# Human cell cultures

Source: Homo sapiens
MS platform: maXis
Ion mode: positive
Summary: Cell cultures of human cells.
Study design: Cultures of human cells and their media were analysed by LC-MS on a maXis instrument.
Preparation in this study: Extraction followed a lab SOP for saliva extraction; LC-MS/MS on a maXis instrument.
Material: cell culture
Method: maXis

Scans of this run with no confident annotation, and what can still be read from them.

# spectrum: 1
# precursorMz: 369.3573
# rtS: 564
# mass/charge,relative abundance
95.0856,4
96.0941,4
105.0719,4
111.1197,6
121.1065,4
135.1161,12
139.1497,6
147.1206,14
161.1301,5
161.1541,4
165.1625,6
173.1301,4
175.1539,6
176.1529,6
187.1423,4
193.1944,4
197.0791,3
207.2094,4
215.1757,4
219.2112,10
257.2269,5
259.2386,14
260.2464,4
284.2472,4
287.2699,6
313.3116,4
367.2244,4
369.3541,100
Best ion formula, uncertain: C27H45+.

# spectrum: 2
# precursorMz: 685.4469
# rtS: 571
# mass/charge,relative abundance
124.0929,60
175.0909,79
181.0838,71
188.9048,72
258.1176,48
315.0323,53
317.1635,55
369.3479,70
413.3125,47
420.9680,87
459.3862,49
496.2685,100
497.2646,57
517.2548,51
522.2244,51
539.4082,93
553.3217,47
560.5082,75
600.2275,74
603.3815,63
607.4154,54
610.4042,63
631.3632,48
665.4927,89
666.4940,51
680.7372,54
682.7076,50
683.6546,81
Best ion formula, uncertain: C42H63NaO4P+. Another ion of the same compound would help confirm this.

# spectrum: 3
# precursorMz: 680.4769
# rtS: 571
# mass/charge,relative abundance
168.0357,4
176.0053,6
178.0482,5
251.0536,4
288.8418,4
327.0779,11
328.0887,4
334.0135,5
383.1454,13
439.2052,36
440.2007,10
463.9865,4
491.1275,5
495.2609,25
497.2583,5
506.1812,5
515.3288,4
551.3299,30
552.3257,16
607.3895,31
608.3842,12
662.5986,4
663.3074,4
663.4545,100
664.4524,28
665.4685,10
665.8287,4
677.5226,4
Best ion formula, uncertain: C42H67NO4P+. A better scan would help confirm this. Confidence 0.56.
Peak assignments: 327.0779 = C18H16O4P+ | 383.1454 = C22H24O4P+ | 439.2052 = C26H32O4P+ | 440.2007 = C25H31NO4P+ | 515.3288 = C31H48O4P+ | 551.3299 = C34H48O4P+ | 552.3257 = C33H47NO4P+ | 607.3895 = C38H56O4P+ loss of C4H11N | 608.3842 = C37H55NO4P+ loss of C5H12 | 663.4545 = C42H64O4P+ loss of NH3 | 664.4524 = C41H63NO4P+ loss of CH4

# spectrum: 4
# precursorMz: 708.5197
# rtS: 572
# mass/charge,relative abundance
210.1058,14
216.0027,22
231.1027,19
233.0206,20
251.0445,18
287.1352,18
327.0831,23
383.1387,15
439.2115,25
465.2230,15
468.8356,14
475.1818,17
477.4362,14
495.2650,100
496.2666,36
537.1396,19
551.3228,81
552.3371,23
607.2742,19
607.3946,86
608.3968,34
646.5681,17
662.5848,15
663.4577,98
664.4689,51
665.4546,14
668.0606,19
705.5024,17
Neutral losses: C2H7N to 663.4577. Ranked ion formulas (unconfirmed): C37H75NO9P+, score 0.12.

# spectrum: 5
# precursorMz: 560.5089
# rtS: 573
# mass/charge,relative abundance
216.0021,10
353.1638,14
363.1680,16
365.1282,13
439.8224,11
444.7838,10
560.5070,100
Best ion formula, uncertain: C34H67NNaO3+. Another ion of the same compound would help confirm this.

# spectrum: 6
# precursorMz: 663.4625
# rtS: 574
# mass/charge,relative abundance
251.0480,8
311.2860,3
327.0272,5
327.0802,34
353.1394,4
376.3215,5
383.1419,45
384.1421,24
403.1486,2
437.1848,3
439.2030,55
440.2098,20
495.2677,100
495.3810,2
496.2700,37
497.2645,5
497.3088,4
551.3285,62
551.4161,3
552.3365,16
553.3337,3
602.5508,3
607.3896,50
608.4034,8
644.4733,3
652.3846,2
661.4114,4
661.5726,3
[M+H]+ of C42H63O4P, probably Tris(2,4-di-tert-butylphenyl)phosphate, CC(C)(C)c1ccc(OP(=O)(Oc2ccc(C(C)(C)C)cc2C(C)(C)C)Oc2ccc(C(C)(C)C)cc2C(C)(C)C)c(C(C)(C)C)c1. Likely class: Organic phosphoric acids and derivatives. Confidence 0.82.
Possible structures for C42H63O4P [M+H]+ (probability): 0.82 Tris(2,4-di-tert-butylphenyl)phosphate, CC(C)(C)c1ccc(OP(=O)(Oc2ccc(C(C)(C)C)cc2C(C)(C)C)Oc2ccc(C(C)(C)C)cc2C(C)(C)C)c(C(C)(C)C)c1 | 0.18 something else
Peak assignments: 383.1419 = C22H24O4P+ | 439.2030 = C26H32O4P+ | 495.2677 = C30H40O4P+ | 551.3285 = C34H48O4P+ | 607.3896 = C38H56O4P+ loss of C4H8

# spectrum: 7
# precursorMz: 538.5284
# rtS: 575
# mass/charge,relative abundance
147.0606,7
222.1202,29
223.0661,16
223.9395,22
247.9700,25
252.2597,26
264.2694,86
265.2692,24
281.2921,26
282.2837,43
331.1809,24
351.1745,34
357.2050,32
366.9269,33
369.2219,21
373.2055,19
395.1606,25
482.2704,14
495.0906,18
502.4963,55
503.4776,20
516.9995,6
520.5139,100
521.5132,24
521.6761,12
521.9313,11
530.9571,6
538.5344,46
Ion C34H68NO3+, likely [M+H]+ of C34H67NO3; structure open. Some main peaks are unassigned, so the spectrum may be mixed.

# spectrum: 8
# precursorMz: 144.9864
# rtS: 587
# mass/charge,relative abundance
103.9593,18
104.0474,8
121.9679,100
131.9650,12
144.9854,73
Likely inorganic or metal-containing ion. A better scan would help confirm this. Confidence 0.74.

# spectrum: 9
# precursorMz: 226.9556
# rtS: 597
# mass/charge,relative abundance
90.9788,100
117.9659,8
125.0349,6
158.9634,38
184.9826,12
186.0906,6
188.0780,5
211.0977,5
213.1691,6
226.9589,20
Likely inorganic or metal-containing ion. Confidence 0.80.

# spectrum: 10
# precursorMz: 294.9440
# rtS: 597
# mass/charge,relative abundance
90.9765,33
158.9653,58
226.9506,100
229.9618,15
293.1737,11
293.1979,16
Reads as salt cluster ion (C4O4F6Na3+). Confidence 0.97.

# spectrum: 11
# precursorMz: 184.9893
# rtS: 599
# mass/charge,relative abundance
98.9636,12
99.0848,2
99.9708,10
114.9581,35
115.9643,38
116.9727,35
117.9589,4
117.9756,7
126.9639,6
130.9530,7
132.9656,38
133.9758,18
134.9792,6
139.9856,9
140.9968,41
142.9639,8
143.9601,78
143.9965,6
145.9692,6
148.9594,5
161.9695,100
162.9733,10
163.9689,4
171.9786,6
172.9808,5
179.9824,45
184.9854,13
Likely inorganic or metal-containing ion. Confidence 0.80.
